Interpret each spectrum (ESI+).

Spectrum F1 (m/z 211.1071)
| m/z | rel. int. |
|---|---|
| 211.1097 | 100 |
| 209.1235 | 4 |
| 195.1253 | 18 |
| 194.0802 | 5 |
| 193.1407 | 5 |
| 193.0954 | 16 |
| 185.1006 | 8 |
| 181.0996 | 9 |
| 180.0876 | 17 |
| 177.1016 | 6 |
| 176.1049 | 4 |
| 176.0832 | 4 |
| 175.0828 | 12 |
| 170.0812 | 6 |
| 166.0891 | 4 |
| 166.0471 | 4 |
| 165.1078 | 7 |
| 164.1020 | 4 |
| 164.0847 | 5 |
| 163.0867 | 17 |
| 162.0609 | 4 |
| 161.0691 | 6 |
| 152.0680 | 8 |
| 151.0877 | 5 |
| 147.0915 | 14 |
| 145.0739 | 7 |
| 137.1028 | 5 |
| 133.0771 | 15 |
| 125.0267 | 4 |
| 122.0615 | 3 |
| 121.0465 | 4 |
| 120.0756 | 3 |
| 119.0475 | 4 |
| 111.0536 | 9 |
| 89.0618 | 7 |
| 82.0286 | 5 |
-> Precursor loses NH3 to 194.0802, H2O to 193.0954, CH2O2 + H2O to 147.0915. Small ions: 170.0812 C8H12NO3+, 147.0915 C9H11N2+, 82.0286 C4H4NO+. No confident formula. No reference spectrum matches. tR 1.9 min.

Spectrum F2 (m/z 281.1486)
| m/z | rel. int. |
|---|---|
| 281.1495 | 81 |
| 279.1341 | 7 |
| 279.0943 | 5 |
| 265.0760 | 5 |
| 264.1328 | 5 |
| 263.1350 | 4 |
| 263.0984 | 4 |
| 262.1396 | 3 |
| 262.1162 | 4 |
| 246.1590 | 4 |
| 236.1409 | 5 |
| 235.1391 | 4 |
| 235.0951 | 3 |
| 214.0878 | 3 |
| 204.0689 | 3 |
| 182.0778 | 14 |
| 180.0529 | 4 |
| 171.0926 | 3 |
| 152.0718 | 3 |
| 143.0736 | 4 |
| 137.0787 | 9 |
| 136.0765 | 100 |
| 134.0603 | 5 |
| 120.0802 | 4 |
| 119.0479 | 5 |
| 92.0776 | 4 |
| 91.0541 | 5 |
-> C14H21N2O4+; most likely C14H20N2O4 as [M+H]+. No structure assigned. tR 1.9 min.

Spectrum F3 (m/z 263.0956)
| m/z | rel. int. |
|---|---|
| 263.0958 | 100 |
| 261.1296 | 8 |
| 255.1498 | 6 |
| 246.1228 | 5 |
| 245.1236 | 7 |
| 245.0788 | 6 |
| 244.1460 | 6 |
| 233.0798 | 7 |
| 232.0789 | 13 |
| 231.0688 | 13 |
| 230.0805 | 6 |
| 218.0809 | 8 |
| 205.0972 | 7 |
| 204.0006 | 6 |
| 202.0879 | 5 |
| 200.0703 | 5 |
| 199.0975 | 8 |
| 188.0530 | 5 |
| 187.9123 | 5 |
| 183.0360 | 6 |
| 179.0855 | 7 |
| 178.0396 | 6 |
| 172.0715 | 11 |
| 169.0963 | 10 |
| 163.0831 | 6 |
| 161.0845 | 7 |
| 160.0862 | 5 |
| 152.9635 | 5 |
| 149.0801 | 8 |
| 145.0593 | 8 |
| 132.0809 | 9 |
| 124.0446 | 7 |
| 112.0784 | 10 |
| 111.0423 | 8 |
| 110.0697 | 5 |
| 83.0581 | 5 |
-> Ion formula probably C12H15N4OS+. tR 1.9 min.

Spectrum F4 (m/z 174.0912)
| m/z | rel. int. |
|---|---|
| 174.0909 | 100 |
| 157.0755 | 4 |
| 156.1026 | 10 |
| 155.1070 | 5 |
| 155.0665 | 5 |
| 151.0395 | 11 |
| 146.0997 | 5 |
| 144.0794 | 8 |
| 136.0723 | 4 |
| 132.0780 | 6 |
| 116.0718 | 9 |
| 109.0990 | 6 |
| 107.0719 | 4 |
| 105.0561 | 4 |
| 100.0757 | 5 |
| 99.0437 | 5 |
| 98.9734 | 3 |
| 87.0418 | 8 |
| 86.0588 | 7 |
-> C11H12NO+; most likely C11H11NO as [M+H]+. No structure assigned. tR 1.9 min.

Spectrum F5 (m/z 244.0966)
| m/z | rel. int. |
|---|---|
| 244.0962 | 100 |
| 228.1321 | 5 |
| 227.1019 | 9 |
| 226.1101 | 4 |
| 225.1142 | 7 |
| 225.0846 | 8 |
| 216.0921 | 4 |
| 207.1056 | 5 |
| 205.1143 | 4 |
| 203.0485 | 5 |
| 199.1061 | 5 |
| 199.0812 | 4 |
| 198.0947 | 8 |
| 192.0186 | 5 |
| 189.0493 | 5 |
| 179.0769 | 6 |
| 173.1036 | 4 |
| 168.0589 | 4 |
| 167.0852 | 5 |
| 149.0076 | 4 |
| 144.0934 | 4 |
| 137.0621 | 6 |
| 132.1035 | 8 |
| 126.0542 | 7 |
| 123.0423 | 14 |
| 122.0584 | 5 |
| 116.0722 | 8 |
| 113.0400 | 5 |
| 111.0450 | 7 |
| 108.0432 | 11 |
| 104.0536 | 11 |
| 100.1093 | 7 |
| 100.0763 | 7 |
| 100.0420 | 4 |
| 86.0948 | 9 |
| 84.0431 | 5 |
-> Ion formula probably C14H14NO3+. tR 1.9 min.

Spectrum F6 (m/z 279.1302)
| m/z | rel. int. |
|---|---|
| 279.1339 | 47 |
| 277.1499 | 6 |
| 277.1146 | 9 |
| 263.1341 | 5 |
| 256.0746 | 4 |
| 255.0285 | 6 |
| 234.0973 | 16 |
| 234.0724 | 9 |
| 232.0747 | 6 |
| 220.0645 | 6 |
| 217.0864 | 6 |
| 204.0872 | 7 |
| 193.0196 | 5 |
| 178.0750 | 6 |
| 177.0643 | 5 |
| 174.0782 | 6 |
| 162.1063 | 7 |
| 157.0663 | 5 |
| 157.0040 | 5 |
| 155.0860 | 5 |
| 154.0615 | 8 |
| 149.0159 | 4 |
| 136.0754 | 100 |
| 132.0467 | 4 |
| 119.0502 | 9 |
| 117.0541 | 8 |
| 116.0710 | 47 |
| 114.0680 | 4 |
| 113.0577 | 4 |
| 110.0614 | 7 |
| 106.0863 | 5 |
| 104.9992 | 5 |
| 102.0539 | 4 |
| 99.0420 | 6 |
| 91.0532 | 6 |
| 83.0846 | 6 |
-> Small ions: 136.0754 C8H10NO+, 117.0541 C5H9O3+, 116.0710 C5H10NO2+, 83.0846 C6H11+. No confident formula. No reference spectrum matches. tR 1.9 min.

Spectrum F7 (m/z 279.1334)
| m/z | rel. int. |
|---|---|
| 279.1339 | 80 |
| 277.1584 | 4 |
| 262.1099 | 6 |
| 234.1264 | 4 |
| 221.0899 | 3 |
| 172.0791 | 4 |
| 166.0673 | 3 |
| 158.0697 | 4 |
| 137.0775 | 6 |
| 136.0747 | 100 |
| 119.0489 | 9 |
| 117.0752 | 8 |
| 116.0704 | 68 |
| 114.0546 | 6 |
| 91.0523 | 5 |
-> Tentatively tyrosyl-proline, NC(Cc1ccc(O)cc1)C(=O)N1CCCC1C(=O)O or a related isomer (C14H18N2O4, [M+H]+). This scan alone may not settle the call. tR 1.9 min.
Candidates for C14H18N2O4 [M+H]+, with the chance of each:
  tyrosyl-proline, NC(Cc1ccc(O)cc1)C(=O)N1CCCC1C(=O)O (35%)
  something else (65%)
Annotated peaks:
  114.0546 C5H8NO2+ loss of C9H11NO2
  116.0704 C5H10NO2+ loss of C9H9NO2
  119.0489 C8H7O+ loss of C6H12N2O3
  136.0747 C8H10NO+ loss of C6H9NO3
  279.1339 precursor

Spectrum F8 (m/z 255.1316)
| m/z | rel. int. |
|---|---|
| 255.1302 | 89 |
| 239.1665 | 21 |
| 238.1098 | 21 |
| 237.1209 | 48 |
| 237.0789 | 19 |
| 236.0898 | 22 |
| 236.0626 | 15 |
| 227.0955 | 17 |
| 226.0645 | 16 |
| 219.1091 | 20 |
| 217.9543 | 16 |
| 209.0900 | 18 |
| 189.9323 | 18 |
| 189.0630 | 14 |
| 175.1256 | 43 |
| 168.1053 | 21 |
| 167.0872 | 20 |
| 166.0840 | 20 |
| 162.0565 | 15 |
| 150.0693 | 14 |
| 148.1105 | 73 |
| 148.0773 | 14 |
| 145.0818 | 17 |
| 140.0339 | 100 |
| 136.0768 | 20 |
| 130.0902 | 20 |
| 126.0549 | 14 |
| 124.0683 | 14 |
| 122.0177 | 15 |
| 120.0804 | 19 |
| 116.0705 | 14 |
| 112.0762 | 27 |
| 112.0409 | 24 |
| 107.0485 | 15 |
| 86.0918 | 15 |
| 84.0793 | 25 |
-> Precursor loses H2O to 237.1209, C2H6O to 209.0900. Small ions: 140.0339 C6H6NO3+, 120.0804 C8H10N+, 116.0705 C5H10NO2+, 112.0762 C6H10NO+. No confident formula. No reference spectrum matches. tR 1.9 min.

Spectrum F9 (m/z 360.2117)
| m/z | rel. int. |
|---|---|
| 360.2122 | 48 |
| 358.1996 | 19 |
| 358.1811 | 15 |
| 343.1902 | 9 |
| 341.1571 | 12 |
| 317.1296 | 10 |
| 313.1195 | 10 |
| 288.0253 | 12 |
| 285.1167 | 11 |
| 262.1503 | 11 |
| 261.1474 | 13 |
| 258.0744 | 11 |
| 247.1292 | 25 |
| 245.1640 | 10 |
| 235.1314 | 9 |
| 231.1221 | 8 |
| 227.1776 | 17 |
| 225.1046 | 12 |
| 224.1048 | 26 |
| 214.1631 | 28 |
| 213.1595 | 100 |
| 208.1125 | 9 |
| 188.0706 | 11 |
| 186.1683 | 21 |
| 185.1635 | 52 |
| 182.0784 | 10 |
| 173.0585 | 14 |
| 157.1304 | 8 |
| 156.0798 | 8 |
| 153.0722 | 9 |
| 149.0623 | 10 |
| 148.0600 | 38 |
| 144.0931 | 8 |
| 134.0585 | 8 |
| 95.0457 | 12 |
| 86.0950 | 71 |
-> Ion formula probably C16H30N3O6+. This spectrum alone may not be enough to confirm it. tR 2.0 min.
Annotated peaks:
  148.0600 C5H10NO4+
  156.0798 C11H10N+
  173.0585 C11H9O2+ loss of C5H21N3O4
  185.1635 C10H21N2O+ loss of C6H9NO5
  188.0706 C11H10NO2+ loss of C5H20N2O4
  213.1595 C11H21N2O2+ loss of C5H9NO4
  224.1048 C12H16O4+•
  231.1221 C11H19O5+ loss of C5H11N3O
  235.1314 C14H19O3+ loss of C2H11N3O3
  245.1640 C15H21N2O+ loss of CH9NO5
  247.1292 C10H19N2O5+ loss of C6H11NO
  261.1474 C14H19N3O2+•
  360.2122 precursor

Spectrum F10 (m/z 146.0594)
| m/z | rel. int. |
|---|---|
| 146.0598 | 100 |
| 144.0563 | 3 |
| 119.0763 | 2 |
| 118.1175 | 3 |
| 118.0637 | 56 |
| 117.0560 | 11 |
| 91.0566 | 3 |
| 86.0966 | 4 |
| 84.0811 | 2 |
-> The ion is C9H8NO+. This scan alone may not settle the call. tR 2.0 min.

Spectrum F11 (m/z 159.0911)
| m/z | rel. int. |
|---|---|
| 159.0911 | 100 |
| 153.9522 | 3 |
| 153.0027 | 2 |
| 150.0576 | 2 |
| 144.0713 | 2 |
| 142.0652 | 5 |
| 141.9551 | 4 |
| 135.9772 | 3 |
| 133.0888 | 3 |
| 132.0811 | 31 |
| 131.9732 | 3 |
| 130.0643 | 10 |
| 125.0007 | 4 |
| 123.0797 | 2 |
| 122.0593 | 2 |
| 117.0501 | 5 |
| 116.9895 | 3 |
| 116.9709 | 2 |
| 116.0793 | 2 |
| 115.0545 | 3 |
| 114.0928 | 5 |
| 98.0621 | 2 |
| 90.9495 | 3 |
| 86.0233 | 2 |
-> C10H11N2+; most likely C10H10N2 as [M+H]+. No structure assigned. tR 2.0 min.
Annotated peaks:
  115.0545 C9H7+ loss of CH4N2
  130.0643 C9H8N+ loss of CH3N
  132.0811 C9H10N+ loss of HCN
  142.0652 C10H8N+ loss of NH3
  159.0911 precursor

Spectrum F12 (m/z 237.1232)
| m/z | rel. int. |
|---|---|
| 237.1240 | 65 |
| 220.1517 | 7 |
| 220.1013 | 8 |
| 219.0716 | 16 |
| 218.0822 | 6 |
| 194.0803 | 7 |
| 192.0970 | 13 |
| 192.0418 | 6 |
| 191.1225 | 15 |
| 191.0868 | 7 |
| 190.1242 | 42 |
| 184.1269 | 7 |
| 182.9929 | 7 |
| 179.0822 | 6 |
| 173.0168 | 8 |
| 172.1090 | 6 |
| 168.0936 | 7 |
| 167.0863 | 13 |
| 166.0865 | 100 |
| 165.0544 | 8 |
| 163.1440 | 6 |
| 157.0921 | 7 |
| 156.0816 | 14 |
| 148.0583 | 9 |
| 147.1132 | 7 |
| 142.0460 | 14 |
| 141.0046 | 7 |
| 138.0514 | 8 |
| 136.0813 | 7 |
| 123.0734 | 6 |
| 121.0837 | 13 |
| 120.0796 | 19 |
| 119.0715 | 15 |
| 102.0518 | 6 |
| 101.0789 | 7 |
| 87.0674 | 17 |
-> C12H17N2O3+; most likely C12H16N2O3 as [M+H]+. No structure assigned. tR 2.0 min.

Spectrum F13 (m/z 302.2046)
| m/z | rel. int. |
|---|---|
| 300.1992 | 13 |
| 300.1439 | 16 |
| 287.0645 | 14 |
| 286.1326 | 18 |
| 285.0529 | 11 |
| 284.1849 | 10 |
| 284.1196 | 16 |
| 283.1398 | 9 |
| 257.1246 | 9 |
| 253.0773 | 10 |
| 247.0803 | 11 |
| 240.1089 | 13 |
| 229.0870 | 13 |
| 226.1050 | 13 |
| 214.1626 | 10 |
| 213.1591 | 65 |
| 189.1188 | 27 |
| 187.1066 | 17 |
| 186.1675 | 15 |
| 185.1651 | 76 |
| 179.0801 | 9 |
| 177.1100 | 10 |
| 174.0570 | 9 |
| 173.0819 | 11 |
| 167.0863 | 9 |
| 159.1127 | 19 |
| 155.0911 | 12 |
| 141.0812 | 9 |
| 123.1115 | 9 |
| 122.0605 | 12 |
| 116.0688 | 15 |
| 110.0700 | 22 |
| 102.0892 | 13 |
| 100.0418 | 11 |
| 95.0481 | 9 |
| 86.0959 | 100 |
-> Small ions: 86.0959 C5H12N+. No confident formula. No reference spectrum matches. tR 2.1 min.

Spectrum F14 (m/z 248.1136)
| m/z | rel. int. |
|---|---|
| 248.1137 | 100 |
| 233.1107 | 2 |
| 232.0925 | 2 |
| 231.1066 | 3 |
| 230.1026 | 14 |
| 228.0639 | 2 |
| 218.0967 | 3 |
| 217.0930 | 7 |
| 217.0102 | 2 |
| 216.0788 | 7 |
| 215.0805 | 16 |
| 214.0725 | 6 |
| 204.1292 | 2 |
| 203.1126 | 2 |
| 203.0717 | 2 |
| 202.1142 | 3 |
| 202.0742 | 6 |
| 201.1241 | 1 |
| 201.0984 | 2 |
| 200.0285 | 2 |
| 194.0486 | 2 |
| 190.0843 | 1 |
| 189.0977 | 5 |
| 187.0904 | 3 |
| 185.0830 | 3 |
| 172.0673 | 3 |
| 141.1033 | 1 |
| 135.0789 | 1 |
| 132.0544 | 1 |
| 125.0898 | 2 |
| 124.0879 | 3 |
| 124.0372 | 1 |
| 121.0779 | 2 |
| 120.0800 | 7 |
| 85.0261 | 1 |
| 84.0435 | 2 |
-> The ion is C11H14N5O2+. This scan alone may not settle the call. tR 2.1 min.

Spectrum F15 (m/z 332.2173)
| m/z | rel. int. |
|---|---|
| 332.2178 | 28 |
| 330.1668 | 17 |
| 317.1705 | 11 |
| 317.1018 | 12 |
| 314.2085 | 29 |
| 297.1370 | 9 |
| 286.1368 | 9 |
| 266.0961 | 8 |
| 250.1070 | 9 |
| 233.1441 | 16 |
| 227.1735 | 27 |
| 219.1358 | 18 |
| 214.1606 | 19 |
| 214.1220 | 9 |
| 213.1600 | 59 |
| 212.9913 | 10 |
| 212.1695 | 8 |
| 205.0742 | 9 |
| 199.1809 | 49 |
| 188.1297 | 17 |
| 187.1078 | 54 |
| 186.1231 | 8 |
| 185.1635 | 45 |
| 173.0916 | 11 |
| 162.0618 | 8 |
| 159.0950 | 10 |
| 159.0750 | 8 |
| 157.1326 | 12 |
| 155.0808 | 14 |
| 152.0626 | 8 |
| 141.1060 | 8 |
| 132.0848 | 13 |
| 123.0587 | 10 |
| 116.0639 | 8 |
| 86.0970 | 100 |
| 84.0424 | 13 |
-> Ion formula probably C15H30N3O5+. tR 2.1 min.
Candidates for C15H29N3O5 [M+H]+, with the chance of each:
  Marimastat, CNC(=O)C(NC(=O)C(CC(C)C)C(O)C(=O)NO)C(C)(C)C (26%)
  Leu-Leu-Ser, CC(C)CC(N)C(=O)NC(CC(C)C)C(=O)NC(CO)C(=O)O (9%)
  Ile-Leu-Ser, CCC(C)C(N)C(=O)NC(CC(C)C)C(=O)NC(CO)C(=O)O (8%)
  Ile-Ile-Ser, CCC(C)C(N)C(=O)NC(C(=O)NC(CO)C(=O)O)C(C)CC (7%)
  Leu-Val-Thr, CC(C)CC(N)C(=O)NC(C(=O)NC(C(=O)O)C(C)O)C(C)C (6%)
  something else (44%)
Annotated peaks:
  86.0970 C5H12N+
  155.0808 C7H11N2O2+ loss of C8H19NO3
  157.1326 C8H17N2O+ loss of C7H13NO4
  173.0916 C7H13N2O3+ loss of C8H17NO2
  185.1635 C10H21N2O+ loss of C5H9NO4
  186.1231 C8H16N3O2+ loss of C7H14O3
  187.1078 C8H15N2O3+ loss of C7H15NO2
  188.1297 C12H16N2+•
  199.1809 C11H23N2O+ loss of C4H7NO4
  213.1600 C11H21N2O2+ loss of C4H9NO3
  214.1220 C14H16NO+ loss of CH14N2O4
  219.1358 C12H17N3O+•
  332.2178 precursor

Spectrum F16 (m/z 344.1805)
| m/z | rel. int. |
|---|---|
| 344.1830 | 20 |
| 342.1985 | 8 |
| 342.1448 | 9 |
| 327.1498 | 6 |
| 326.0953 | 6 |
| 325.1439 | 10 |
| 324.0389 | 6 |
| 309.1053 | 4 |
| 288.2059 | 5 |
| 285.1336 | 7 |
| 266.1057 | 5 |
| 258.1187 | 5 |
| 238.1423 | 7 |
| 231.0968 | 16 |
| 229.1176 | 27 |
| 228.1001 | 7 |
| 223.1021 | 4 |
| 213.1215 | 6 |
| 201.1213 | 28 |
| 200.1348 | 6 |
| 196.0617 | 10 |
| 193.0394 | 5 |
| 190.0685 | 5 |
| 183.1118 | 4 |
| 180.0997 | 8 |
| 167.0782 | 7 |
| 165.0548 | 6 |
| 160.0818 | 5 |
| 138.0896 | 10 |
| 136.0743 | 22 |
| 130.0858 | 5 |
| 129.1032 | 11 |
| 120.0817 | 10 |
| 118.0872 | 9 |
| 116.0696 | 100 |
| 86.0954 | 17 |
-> Ion formula probably C15H26N3O6+. tR 2.1 min.
Candidates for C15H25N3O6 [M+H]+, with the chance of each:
  Leu-Asp-Pro, CC(C)CC(N)C(=O)NC(CC(=O)O)C(=O)N1CCCC1C(=O)O (15%)
  Ile-Asp-Pro, CCC(C)C(N)C(=O)NC(CC(=O)O)C(=O)N1CCCC1C(=O)O (10%)
  Asp-Ile-Pro, CCC(C)C(NC(=O)C(N)CC(=O)O)C(=O)N1CCCC1C(=O)O (8%)
  Asp-Leu-Pro, CC(C)CC(NC(=O)C(N)CC(=O)O)C(=O)N1CCCC1C(=O)O (6%)
  Glu-Val-Pro, CC(C)C(NC(=O)C(N)CCC(=O)O)C(=O)N1CCCC1C(=O)O (4%)
  something else (57%)
Annotated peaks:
  86.0954 C5H12N+
  116.0696 C5H10NO2+
  130.0858 C6H12NO2+
  165.0548 C9H9O3+ loss of C6H17N3O3
  183.1118 C9H15N2O2+ loss of C6H11NO4
  229.1176 C10H17N2O4+ loss of C5H9NO2
  231.0968 C9H15N2O5+ loss of C6H11NO
  238.1423 C13H20NO3+ loss of C2H6N2O3
  285.1336 C14H21O6+ loss of CH5N3
  344.1830 precursor

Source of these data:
Organism: Homo sapiens
Instrument: maXis impact HD
Study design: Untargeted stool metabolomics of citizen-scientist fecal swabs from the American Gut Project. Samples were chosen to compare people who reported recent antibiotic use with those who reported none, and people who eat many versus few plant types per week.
Extract: 90% ethanol-water
Method: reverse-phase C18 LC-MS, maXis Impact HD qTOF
Material: stool (fecal swab)
Data set: American Gut Phase 1 - Metabolomics
Keywords: human, stool, fecal, metabolome
